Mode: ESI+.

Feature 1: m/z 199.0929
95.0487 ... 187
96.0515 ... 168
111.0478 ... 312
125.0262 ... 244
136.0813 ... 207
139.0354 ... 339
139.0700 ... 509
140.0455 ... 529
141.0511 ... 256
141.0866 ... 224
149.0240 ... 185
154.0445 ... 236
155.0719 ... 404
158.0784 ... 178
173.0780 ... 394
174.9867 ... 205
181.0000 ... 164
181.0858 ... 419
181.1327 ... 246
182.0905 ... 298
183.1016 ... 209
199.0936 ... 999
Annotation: Ion formula probably C8H16NaO4+. Another ion of the same compound would help confirm this. Much of the strong signal is not assigned to this ion. Retention 1.6 min.

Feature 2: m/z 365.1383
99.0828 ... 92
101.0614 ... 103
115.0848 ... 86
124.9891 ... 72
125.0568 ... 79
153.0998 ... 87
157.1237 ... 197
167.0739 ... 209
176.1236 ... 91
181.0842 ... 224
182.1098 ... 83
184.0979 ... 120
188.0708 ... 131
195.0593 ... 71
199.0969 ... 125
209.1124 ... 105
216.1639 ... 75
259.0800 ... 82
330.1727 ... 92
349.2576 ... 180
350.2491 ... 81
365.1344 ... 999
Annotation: Low-mass fragments fit 115.0848 C5H11N2O+. Retention 1.6 min.

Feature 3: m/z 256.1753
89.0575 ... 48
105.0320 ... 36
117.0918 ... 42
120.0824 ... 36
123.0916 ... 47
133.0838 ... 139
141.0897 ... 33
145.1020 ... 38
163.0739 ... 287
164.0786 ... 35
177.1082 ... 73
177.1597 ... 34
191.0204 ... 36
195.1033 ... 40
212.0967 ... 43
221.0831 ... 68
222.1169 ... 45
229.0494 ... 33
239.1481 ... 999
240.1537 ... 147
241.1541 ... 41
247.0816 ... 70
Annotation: Ion formula probably C10H26NO6+. Another ion of the same compound would help confirm this. Retention 1.7 min.
Annotated peaks: m/z 239.1481 C10H23O6+ (loss of NH3)

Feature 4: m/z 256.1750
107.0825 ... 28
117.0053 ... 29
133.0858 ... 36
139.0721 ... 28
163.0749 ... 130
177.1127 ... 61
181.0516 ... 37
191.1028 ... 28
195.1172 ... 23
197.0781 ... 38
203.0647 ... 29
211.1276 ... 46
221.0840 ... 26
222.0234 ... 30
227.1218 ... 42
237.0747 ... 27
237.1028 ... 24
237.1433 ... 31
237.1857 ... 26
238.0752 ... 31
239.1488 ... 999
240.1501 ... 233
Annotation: Precursor loses NH3 to 239.1488. Retention 1.7 min.

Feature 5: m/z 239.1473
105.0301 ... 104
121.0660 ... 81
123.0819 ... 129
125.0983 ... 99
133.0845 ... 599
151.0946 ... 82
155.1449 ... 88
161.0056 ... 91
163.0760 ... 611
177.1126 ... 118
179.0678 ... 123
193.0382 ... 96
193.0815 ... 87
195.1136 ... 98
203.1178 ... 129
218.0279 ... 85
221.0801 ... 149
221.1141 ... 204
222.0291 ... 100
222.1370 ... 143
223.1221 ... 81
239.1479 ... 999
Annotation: Ion formula probably C10H23O6+. This scan alone may not settle the call. Retention 1.7 min.

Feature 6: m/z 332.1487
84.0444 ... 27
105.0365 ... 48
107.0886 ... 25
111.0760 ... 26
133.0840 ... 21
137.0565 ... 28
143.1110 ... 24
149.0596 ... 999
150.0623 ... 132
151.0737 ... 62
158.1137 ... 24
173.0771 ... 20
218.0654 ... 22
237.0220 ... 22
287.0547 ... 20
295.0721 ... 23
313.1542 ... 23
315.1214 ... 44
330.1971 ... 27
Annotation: Ion formula probably C18H22NO5+. This scan alone may not settle the call. Retention 1.7 min.
Annotated peaks: m/z 149.0596 C9H9O2+; m/z 151.0737 C9H11O2+; m/z 315.1214 C18H19O5+ (loss of NH3)

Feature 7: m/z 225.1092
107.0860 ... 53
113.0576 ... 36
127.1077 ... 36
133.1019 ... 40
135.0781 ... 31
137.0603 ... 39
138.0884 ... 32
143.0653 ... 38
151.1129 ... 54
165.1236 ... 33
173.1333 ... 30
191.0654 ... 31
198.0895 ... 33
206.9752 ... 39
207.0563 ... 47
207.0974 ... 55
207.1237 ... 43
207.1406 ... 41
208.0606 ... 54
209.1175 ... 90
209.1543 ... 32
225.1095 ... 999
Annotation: Ion formula probably C10H18NaO4+. This scan alone may not settle the call. Retention 1.7 min.

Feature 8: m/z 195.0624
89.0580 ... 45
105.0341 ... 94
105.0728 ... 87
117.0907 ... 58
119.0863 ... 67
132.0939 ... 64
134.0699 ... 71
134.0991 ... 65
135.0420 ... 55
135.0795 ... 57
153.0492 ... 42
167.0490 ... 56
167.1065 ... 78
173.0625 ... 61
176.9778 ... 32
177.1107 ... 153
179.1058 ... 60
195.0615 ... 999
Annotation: Ion formula probably C8H12NaO4+. Another ion of the same compound would help confirm this. Retention 1.7 min.

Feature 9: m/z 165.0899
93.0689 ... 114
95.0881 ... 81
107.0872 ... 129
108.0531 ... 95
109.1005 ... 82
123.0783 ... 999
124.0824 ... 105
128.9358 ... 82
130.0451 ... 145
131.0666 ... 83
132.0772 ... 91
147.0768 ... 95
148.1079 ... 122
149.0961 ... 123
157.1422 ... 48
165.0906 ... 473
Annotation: The ion is C10H13O2+. This scan alone may not settle the call. Much of the strong signal is not assigned to this ion. Retention 1.7 min.

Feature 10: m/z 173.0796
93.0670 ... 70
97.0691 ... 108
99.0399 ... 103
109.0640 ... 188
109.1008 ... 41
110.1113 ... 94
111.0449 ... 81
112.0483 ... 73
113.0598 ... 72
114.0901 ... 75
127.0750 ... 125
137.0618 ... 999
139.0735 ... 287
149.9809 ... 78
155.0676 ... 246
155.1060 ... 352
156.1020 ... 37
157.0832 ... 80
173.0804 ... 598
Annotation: Ion formula probably C8H13O4+. This scan alone may not settle the call. Retention 1.8 min.

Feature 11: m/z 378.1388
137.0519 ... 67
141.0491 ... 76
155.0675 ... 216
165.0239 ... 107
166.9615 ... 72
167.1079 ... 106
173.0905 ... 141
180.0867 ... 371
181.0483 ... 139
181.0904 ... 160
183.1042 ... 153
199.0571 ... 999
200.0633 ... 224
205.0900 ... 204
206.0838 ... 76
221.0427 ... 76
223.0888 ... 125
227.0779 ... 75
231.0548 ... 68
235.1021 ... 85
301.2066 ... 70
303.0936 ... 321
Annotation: Ion formula probably C15H24NO10+. This scan alone may not settle the call. Retention 1.8 min.

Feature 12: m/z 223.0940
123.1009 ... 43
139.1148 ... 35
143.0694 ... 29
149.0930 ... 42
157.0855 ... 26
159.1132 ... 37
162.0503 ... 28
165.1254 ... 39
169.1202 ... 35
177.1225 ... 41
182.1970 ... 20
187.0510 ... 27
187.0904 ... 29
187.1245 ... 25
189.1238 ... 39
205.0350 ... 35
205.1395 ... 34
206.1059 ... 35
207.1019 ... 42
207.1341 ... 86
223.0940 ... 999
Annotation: Ion formula probably C10H16NaO4+. This scan alone may not settle the call. Retention 1.8 min.

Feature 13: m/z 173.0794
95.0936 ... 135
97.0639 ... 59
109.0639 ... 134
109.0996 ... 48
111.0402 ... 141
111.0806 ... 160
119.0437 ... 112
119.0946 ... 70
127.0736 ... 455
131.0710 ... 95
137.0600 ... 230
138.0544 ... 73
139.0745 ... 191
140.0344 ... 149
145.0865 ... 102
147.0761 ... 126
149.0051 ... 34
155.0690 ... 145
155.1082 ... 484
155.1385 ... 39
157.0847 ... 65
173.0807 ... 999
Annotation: Ion formula probably C8H13O4+. This scan alone may not settle the call. Retention 1.8 min.

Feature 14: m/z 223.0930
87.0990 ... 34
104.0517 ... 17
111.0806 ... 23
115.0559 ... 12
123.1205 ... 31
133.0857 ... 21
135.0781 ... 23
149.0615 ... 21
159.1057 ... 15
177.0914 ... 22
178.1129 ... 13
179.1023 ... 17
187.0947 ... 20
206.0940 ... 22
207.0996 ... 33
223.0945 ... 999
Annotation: Ion formula probably C10H16NaO4+. This scan alone may not settle the call. Retention 1.8 min.

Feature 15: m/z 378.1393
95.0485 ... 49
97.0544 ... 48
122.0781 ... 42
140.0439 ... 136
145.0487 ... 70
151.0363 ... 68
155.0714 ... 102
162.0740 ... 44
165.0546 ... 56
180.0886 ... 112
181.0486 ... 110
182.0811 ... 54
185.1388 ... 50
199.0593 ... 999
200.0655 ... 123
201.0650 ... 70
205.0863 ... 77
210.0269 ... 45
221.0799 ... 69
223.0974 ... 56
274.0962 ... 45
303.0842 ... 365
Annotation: Likely formula C15H20O10 ([M+NH4]+, ion C15H24NO10+). Retention 1.8 min.
Annotated peaks: m/z 95.0485 C6H7O+; m/z 145.0487 C6H9O4+; m/z 155.0714 C11H9N+•; m/z 165.0546 C9H9O3+; m/z 181.0486 C9H9O4+; m/z 182.0811 C9H12NO3+; m/z 199.0593 C9H11O5+; m/z 205.0863 C12H13O3+; m/z 221.0799 C12H13O4+

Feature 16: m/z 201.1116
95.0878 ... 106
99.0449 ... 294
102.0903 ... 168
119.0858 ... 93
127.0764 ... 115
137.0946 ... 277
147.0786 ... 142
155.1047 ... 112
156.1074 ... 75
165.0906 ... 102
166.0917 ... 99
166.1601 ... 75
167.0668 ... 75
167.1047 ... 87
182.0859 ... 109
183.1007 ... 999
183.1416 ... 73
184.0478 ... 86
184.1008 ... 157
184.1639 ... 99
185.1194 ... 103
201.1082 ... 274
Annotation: Likely formula C10H16O4 ([M+H]+, ion C10H17O4+). Retention 1.9 min.
Annotated peaks: m/z 119.0858 C9H11+ (loss of CH6O4); m/z 137.0946 C9H13O+ (loss of CH2O2 + H2O); m/z 147.0786 C10H11O+ (loss of 3 H2O); m/z 155.1047 C9H15O2+ (loss of CH2O2); m/z 165.0906 C10H13O2+ (loss of 2 H2O); m/z 183.1007 C10H15O3+ (loss of H2O)

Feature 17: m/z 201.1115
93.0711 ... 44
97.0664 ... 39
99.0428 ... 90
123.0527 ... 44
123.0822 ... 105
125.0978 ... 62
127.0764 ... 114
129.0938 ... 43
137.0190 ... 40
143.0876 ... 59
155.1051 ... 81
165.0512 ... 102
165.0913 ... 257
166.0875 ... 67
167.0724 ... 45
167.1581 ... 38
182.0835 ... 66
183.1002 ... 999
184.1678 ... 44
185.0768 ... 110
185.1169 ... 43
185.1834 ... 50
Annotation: Likely formula C10H16O4 ([M+H]+, ion C10H17O4+). Retention 1.9 min.
Annotated peaks: m/z 99.0428 C5H7O2+; m/z 155.1051 C9H15O2+ (loss of CH2O2); m/z 165.0913 C10H13O2+ (loss of 2 H2O); m/z 183.1002 C10H15O3+ (loss of H2O)

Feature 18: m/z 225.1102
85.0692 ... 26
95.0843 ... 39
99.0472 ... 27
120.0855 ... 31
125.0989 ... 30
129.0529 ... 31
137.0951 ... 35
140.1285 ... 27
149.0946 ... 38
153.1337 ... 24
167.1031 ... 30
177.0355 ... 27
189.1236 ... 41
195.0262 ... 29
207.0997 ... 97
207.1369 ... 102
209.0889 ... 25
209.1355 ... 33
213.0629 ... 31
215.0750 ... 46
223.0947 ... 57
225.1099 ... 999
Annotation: Ion formula probably C10H18NaO4+. This scan alone may not settle the call. Retention 1.9 min.

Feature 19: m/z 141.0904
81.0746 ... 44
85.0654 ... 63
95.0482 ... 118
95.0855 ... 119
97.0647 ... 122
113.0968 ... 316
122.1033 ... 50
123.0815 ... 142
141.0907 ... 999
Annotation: The ion is C8H13O2+. This scan alone may not settle the call. Retention 1.9 min.

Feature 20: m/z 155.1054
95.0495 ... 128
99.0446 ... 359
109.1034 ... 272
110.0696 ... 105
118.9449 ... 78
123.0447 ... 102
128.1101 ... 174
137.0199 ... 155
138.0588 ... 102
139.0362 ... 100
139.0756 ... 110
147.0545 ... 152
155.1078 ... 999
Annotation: Low-mass fragments fit 99.0446 C5H7O2+, 95.0495 C6H7O+. Retention 2.0 min.

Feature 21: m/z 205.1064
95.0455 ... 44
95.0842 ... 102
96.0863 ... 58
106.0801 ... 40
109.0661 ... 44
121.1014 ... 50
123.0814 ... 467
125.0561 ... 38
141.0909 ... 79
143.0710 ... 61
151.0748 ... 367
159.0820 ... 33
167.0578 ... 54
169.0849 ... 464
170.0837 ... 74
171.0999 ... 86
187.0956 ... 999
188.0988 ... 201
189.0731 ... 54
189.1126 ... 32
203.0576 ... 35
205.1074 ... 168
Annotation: Likely formula C9H16O5 ([M+H]+, ion C9H17O5+). This scan alone may not settle the call. Retention 2.0 min.
Annotated peaks: m/z 95.0842 C7H11+; m/z 141.0909 C8H13O2+ (loss of CH2O2 + H2O); m/z 151.0748 C9H11O2+ (loss of 3 H2O); m/z 169.0849 C9H13O3+ (loss of 2 H2O); m/z 187.0956 C9H15O4+ (loss of H2O); m/z 205.1074 precursor

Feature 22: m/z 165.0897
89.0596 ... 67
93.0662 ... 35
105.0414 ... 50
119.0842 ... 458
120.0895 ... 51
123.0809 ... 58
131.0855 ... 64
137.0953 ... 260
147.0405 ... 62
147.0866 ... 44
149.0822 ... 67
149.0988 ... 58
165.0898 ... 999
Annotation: Likely formula C10H12O2 ([M+H]+, ion C10H13O2+). Retention 2.0 min.
Annotated peaks: m/z 119.0842 C9H11+ (loss of CH2O2); m/z 123.0809 C8H11O+ (loss of C2H2O); m/z 137.0953 C9H13O+ (loss of CO); m/z 165.0898 precursor
Candidates for C10H12O2 [M+H]+, with the chance of each: 0.21 CC1=C2CCC(C)C=C2OC1=O; 0.04 2-ethenyl-4-oxatricyclo[4.2.1.03,7]nonan-5-one, C=CC1C2CC3C(=O)OC1C3C2; 0.03 3a-methyl-3,5,6,7-tetrahydroindene-2,4-dione, CC12CC(=O)C=C1CCCC2=O; 0.72 something else

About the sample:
Species named by the depositors: Homo sapiens
Mass spectrometer: maXis
Preparation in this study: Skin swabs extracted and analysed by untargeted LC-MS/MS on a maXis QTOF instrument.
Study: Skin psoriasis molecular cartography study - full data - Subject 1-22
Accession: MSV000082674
